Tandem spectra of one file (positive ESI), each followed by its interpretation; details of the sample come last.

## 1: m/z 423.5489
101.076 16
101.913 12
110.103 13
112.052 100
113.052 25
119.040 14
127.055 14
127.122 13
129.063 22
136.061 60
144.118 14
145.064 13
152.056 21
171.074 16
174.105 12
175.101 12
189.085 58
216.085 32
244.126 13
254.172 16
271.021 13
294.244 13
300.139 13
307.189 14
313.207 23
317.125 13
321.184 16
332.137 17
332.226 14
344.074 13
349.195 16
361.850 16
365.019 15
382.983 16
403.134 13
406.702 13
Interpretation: Small ions: 127.122 C7H15N2+, 127.055 C10H7+. Formula: undetermined. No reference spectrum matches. RT = 162 s

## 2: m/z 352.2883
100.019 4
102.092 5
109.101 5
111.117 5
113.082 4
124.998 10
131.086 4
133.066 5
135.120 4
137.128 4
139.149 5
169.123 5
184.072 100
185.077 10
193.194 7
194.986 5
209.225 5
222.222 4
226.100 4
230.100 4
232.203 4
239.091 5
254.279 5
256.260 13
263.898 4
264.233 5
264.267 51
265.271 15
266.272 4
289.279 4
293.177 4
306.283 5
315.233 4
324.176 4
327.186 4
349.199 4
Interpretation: Small ions: 111.117 C8H15+, 102.092 C5H12NO+. Formula: undetermined. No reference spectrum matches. RT = 536 s

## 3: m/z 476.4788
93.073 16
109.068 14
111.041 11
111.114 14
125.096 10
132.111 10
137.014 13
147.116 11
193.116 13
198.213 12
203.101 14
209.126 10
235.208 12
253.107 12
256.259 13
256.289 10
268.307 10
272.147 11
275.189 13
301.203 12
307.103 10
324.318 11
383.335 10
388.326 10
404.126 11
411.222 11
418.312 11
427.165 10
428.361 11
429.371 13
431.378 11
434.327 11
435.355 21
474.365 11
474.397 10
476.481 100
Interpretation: Tentative composition C30H63NNaO+. Another ion of the same compound would help confirm this. Some main peaks are unassigned, so the spectrum may be mixed. RT = 620 s

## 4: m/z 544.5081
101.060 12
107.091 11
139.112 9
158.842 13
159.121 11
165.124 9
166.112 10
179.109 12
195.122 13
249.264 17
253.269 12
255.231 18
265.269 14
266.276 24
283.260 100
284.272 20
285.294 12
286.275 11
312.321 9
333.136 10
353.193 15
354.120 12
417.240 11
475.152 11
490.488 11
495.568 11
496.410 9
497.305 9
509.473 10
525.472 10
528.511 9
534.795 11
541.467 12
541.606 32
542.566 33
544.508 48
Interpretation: Small ions: 139.112 C9H15O+, 101.060 C5H9O2+. Formula: undetermined. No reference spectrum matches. RT = 676 s

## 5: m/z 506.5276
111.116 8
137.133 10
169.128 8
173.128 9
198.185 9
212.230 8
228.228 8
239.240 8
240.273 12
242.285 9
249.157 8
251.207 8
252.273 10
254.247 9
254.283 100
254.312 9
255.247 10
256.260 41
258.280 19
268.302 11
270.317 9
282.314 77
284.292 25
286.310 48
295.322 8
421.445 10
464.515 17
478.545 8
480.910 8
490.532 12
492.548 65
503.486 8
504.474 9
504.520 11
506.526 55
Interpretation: Tentative composition C34H68NO+. (p = 0.80). RT = 708 s.
Peak assignments: 111.116 = C8H15+ | 137.133 = C10H17+ | 198.185 = C12H24NO+ | 254.247 = C16H32NO+ | 254.283 = C17H36N+ | 258.280 = C16H36NO+ | 282.314 = C19H40N+ | 284.292 = C18H38NO+ | 286.310 = C18H40NO+ | 464.515 = C32H66N+

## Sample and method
Organism or sample type: Homo sapiens
Mass spectrometer: maXis
Treatment: culture in medium at set pH
Dose: pH 6
Material: cystic fibrosis sputum
Clinical group: cystic fibrosis
Dataset: WinCF pH Experiment Dec 2015
